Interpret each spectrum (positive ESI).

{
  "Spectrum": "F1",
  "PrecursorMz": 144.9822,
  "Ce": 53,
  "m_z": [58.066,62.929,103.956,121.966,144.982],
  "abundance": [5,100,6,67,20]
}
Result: Reads as inorganic or metal-containing ion. Confidence 0.80. RT = 23.6 min

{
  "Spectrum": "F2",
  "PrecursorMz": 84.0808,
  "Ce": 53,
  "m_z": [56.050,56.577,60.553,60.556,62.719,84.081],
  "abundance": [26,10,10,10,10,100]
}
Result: Ion formula C5H10N+; adduct and structure open. A better scan would help confirm this. The spectrum may be mixed. RT = 23.7 min

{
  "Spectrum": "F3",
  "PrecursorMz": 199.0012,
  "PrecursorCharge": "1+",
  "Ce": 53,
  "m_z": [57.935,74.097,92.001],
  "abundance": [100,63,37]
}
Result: Reads as inorganic or metal-containing ion. A better scan would help confirm this. Confidence 0.78. RT = 23.8 min

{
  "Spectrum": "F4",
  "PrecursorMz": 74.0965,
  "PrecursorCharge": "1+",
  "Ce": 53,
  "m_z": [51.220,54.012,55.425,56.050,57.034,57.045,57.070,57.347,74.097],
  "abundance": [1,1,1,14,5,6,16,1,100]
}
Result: Ion formula C4H12N+; adduct and structure open. RT = 23.8 min

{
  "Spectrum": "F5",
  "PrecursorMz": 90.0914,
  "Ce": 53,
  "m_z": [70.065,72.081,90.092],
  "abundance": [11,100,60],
  "ion": ["","C4H10N+ loss of H2O","C4H12NO+ (precursor)"]
}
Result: Likely Dimethylethanolamine, CN(C)CCO (C4H11NO, [M+H]+). Likely class: Organonitrogen compounds. Confidence 0.77. RT = 23.9 min.
Possible structures for C4H11NO [M+H]+ (probability): Dimethylethanolamine, CN(C)CCO 0.77; none of these 0.23

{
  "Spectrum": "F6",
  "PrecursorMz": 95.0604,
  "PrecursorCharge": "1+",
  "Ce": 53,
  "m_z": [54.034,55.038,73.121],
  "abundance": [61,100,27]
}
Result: Ion formula C5H7N2+; adduct and structure open. Some main peaks are unassigned, so the spectrum may be mixed. RT = 23.7 min

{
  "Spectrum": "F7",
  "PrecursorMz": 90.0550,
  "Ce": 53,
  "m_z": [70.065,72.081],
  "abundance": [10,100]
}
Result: Ion formula C3H8NO2+; adduct and structure open. Some main peaks are unassigned, so the spectrum may be mixed. The spectrum may be mixed. RT = 23.6 min

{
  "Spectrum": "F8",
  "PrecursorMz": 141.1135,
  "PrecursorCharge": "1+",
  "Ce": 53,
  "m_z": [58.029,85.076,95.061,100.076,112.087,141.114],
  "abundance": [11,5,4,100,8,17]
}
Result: Ion formula C6H13N4+; adduct and structure open. RT = 23.9 min

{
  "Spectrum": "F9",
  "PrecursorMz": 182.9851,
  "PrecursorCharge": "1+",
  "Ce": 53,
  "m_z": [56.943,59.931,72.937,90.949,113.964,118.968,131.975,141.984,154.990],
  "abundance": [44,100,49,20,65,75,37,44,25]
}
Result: Reads as inorganic or metal-containing ion. Confidence 0.80. RT = 23.8 min

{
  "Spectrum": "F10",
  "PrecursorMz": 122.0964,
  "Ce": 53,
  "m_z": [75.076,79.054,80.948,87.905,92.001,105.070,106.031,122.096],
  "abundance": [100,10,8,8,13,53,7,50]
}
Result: Ion formula C8H12N+; adduct and structure open. The spectrum may be mixed. RT = 23.7 min

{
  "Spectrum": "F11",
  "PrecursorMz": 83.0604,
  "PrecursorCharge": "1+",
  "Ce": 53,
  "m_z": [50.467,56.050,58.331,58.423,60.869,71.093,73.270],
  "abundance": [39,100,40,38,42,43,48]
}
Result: Ion formula C4H7N2+; adduct and structure open. A better scan would help confirm this. Some main peaks are unassigned, so the spectrum may be mixed. RT = 23.8 min

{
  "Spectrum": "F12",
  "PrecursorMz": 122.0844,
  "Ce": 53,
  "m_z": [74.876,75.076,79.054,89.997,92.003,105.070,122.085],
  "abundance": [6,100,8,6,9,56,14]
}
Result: Low-mass fragments fit 79.054 C6H7+. No confident formula. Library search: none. RT = 23.9 min

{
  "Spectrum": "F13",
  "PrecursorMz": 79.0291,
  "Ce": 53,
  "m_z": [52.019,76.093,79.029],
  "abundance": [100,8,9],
  "ion": ["C3H2N+ loss of HCN","","C4H3N2+ (precursor)"]
}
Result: C4H3N2+; most likely C4H2N2 as [M+H]+. No structure assigned. A better scan would help confirm this. Confidence 0.87. RT = 23.6 min.
Possible structures for C4H2N2 [M+H]+ (probability): fumaronitrile, N#CC=CC#N 0.33; none of these 0.67

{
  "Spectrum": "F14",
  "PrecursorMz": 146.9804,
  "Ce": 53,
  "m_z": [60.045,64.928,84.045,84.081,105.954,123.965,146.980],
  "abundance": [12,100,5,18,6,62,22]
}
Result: Reads as inorganic or metal-containing ion. Confidence 0.80. RT = 23.8 min

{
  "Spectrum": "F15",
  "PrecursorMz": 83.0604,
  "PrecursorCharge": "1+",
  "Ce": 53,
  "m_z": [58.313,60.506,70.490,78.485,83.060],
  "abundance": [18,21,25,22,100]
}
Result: Ion formula C4H7N2+; adduct and structure open. A better scan would help confirm this. RT = 23.8 min

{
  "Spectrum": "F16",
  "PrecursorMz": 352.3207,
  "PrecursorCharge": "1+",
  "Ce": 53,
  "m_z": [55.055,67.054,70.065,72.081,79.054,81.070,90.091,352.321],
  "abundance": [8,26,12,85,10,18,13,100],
  "ion": ["C4H7+","C5H7+","C4H8N+","C4H10N+","C6H7+","C6H9+","C4H12NO+","C22H42NO2+ (precursor)"]
}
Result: [M+H]+ of C22H41NO2; a weak lead is 2-(dimethylamino)ethyl (9Z,12Z)-octadeca-9,12-dienoate, CCCCCC=CCC=CCCCCCCCC(=O)OCCN(C)C or something close to it. Likely class: Fatty Acyls. Confidence 0.55. RT = 23.7 min.
Possible structures for C22H41NO2 [M+H]+ (probability): 2-(dimethylamino)ethyl (9Z,12Z)-octadeca-9,12-dienoate, CCCCCC=CCC=CCCCCCCCC(=O)OCCN(C)C 0.55; N-(1-hydroxybutan-2-yl)octadeca-9,12-dienamide, CCCCCC=CCC=CCCCCCCCC(=O)NC(CC)CO 0.05; none of these 0.40

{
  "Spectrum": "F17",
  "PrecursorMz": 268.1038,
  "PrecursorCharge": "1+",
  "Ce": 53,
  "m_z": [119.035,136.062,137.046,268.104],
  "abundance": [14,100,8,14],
  "ion": ["C5H3N4+ loss of C5H11NO4","C5H6N5+ protonated adenine","C5H5N4O+ loss of C5H9NO3","C10H14N5O4+ (precursor)"]
}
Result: Likely Adenosine, Nc1ncnc2c1ncn2C1OC(CO)C(O)C1O (C10H13N5O4, [M+H]+). Likely class: Purine nucleosides. Confidence 0.84. RT = 23.7 min.
Possible structures for C10H13N5O4 [M+H]+ (probability): Adenosine, Nc1ncnc2c1ncn2C1OC(CO)C(O)C1O 0.84; none of these 0.16

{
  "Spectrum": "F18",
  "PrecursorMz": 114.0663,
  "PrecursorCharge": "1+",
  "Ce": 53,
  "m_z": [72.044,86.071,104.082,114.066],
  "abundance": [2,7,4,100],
  "ion": ["C3H6NO+ loss of CH2N2","C3H8N3+ loss of CO","","C4H8N3O+ (precursor)"]
}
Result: Likely Creatinine, CN1CC(=O)NC1=N (C4H7N3O, [M+H]+). Confidence 0.71. RT = 23.9 min.
Possible structures (probability): Creatinine, CN1CC(=O)NC1=N as [M+H]+ 0.71; Creatine, CN(CC(=O)O)C(=N)N as [M+H-H2O]+ 0.05; none of these 0.24

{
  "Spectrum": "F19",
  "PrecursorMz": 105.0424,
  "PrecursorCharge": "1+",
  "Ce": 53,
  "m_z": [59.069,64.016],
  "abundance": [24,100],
  "ion": ["","C2H3NNa+ loss of C2H3N"]
}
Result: Best ion formula, uncertain: C4H6N2Na+. Confidence 0.65. RT = 23.8 min

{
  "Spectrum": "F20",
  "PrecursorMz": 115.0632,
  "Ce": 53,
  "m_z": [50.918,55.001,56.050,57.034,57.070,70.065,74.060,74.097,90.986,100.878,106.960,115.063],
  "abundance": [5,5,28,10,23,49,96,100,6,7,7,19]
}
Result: Low-mass fragments fit 74.060 C3H8NO+, 70.065 C4H8N+, 57.070 C4H9+, 57.034 C3H5O+, 56.050 C3H6N+. Commonly read as 70.065 (proline immonium), though other structures fit. No confident formula. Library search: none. The spectrum may be mixed. RT = 23.6 min

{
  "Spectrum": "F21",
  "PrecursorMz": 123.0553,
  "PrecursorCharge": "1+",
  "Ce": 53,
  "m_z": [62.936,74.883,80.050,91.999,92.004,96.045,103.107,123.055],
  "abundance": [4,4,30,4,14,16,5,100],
  "ion": ["","","C5H6N+ loss of HNCO","","","C5H6NO+ loss of HCN","","C6H7N2O+ (precursor)"]
}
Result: Likely Nicotinamide, NC(=O)c1cccnc1 (C6H6N2O, [M+H]+). Likely class: Pyridines and derivatives. A better scan would help confirm this. Confidence 0.86. RT = 23.7 min.
Possible structures for C6H6N2O [M+H]+ (probability): Nicotinamide, NC(=O)c1cccnc1 0.86; Isonicotinamide, NC(=O)c1ccncc1 0.04; none of these 0.10

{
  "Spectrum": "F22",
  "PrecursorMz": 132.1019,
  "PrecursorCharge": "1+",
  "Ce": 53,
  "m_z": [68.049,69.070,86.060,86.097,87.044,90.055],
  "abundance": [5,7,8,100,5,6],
  "ion": ["C4H6N+ loss of C2H8O2","C5H9+ loss of CH5NO2","C4H8NO+ loss of C2H6O","C5H12N+ loss of CH2O2","C4H7O2+ loss of C2H7N","C3H8NO2+ loss of C3H6"]
}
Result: [M+H]+ of C6H13NO2; a weak lead is Leucine, CC(C)CC(N)C(=O)O or something close to it. Likely class: Carboxylic acids and derivatives. Confidence 0.54. RT = 23.8 min.
Possible structures for C6H13NO2 [M+H]+ (probability): Leucine, CC(C)CC(N)C(=O)O 0.54; Isoleucine, CCC(C)C(N)C(=O)O 0.06; none of these 0.40

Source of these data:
Acquired on: Thermo Q Exactive Orbitrap
Study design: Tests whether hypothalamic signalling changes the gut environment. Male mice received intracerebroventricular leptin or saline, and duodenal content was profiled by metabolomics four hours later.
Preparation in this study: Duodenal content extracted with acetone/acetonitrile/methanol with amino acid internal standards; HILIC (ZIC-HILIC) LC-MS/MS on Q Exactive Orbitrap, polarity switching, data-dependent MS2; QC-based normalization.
Sample metadata: run type: pooled QC; material: Duodenum; treatment group: Quality Control; sample source: Quality Control
Title: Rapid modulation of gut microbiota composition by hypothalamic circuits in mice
